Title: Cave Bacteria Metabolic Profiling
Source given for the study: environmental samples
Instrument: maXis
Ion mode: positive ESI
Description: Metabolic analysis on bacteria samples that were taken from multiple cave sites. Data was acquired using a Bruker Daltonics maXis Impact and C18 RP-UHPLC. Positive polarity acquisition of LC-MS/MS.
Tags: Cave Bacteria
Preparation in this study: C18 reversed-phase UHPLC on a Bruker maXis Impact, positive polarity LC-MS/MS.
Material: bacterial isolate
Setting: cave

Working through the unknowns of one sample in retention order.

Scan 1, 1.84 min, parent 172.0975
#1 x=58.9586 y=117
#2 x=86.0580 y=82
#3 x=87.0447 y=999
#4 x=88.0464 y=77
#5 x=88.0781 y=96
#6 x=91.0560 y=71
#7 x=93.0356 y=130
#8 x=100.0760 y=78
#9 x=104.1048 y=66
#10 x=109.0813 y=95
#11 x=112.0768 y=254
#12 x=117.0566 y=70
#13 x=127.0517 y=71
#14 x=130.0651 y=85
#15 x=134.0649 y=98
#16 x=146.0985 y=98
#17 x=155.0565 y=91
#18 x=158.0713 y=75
Ion formula C8H14NO3+; adduct and structure open. A better scan would help confirm this.
Fragment ions: 112.0768: C6H10NO+ (loss of C2H4O2) | 100.0760: C5H10NO+ (loss of C3H4O2) | 91.0560: C7H7+ (loss of CH7NO3) | 87.0447: C4H7O2+ (loss of C4H7NO)

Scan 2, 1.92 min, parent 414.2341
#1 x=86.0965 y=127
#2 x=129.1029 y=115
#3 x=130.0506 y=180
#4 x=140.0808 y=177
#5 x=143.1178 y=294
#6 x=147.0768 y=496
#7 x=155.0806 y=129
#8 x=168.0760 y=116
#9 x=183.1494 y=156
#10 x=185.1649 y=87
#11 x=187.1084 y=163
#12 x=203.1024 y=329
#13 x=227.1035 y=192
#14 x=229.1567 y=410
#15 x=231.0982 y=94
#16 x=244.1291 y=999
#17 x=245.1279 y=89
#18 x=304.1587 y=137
Ion formula probably C18H32N5O6+.
Fragment ions: 304.1587: C11H22N5O5+ | 244.1291: C10H18N3O4+ | 231.0982: C9H15N2O5+ | 227.1035: C10H15N2O4+ | 203.1024: C8H15N2O4+ | 187.1084: C8H15N2O3+ | 185.1649: C10H21N2O+ | 183.1494: C10H19N2O+ | 168.0760: C7H10N3O2+ | 155.0806: C7H11N2O2+ | 147.0768: C5H11N2O3+ | 143.1178: C7H15N2O+ | 140.0808: C6H10N3O+ | 130.0506: C5H8NO3+ | 129.1029: C6H13N2O+ | 86.0965: C5H12N+

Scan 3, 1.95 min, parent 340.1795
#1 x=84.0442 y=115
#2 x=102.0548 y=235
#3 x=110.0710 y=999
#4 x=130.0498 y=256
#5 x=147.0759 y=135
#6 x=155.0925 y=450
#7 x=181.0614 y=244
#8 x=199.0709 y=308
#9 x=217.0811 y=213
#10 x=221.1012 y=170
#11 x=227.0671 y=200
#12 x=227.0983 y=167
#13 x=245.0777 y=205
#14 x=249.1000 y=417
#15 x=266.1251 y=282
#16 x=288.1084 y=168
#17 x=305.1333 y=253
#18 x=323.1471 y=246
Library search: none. No formula scored well. Fragments with one fitting formula: 102.0548 C4H8NO2+.

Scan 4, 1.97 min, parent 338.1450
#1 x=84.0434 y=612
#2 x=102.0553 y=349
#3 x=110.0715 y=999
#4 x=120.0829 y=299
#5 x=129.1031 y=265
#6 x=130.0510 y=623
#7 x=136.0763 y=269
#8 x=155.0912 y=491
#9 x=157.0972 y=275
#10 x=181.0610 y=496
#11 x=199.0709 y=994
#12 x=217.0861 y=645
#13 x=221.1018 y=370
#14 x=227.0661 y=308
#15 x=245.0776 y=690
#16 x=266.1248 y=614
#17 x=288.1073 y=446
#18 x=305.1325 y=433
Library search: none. No formula scored well. Fragments with one fitting formula: 102.0553 C4H8NO2+.

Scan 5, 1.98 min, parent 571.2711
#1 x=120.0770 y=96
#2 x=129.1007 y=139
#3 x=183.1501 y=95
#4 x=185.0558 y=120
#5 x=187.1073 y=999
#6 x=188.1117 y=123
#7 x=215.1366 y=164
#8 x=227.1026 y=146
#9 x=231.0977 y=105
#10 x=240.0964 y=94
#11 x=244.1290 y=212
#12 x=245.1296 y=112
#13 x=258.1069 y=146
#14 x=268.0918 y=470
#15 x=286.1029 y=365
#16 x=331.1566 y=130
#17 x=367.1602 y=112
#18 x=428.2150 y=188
Ion formula probably C24H39N6O10+. This ion alone may not settle the call.
Fragment ions: 245.1296: C14H17N2O2+ | 244.1290: C10H18N3O4+ | 187.1073: C8H15N2O3+ | 183.1501: C10H19N2O+ | 120.0770: C3H10N3O2+

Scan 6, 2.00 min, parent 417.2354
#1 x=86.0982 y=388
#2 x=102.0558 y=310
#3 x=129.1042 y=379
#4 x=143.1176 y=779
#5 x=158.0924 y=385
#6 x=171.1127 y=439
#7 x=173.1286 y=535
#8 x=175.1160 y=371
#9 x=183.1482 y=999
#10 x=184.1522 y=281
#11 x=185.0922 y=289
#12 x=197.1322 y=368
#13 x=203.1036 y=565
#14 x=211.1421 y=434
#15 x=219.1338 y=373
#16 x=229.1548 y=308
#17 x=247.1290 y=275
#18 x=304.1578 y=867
Ion formula probably C18H33N4O7+. A better scan would help confirm this.
Fragment ions: 304.1578: C17H22NO4+ | 247.1290: C10H19N2O5+ | 229.1548: C11H21N2O3+ | 219.1338: C9H19N2O4+ | 203.1036: C8H15N2O4+ | 197.1322: C15H17+ | 185.0922: C8H13N2O3+ | 183.1482: C10H19N2O+ | 173.1286: C8H17N2O2+ | 171.1127: C8H15N2O2+ | 158.0924: C6H12N3O2+ | 143.1176: C7H15N2O+ | 129.1042: C6H13N2O+ | 102.0558: C4H8NO2+ | 86.0982: C5H12N+

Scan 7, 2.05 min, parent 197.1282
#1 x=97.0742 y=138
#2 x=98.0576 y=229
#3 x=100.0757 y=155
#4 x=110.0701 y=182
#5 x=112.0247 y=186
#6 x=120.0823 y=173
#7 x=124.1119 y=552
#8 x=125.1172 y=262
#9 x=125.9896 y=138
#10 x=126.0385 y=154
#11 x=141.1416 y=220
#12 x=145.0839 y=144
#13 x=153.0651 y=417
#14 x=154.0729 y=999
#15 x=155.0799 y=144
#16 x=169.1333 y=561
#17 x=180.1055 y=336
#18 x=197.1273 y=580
Ion formula probably C10H17N2O2+.
Fragment ions: 197.1273: precursor | 169.1333: C9H17N2O+ (loss of CO) | 155.0799: C7H11N2O2+ (loss of C3H6) | 153.0651: C7H9N2O2+ (loss of C3H8) | 124.1119: C8H14N+ (loss of C2H3NO2) | 120.0823: C8H10N+ (loss of C2H7NO2) | 100.0757: C5H10NO+ (loss of C5H7NO) | 97.0742: C5H9N2+

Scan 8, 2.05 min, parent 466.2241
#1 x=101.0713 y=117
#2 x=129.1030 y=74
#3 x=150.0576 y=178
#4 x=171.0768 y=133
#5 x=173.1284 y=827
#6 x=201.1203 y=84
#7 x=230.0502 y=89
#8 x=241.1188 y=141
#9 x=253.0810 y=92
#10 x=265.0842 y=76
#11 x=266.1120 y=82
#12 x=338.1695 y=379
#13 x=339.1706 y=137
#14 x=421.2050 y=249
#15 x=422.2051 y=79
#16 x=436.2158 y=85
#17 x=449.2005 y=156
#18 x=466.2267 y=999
Likely formula C19H33N5O7 ([M+Na]+, ion C19H33N5NaO7+). A better scan would help confirm this.
Fragment ions: 466.2267: precursor | 449.2005: C19H30N4NaO7+ (loss of NH3) | 436.2158: C18H31N5NaO6+ (loss of CH2O) | 421.2050: C18H30N4NaO6+ (loss of CH3NO) | 201.1203: C7H18N2NaO3+ | 129.1030: C6H13N2O+ | 101.0713: C4H9N2O+
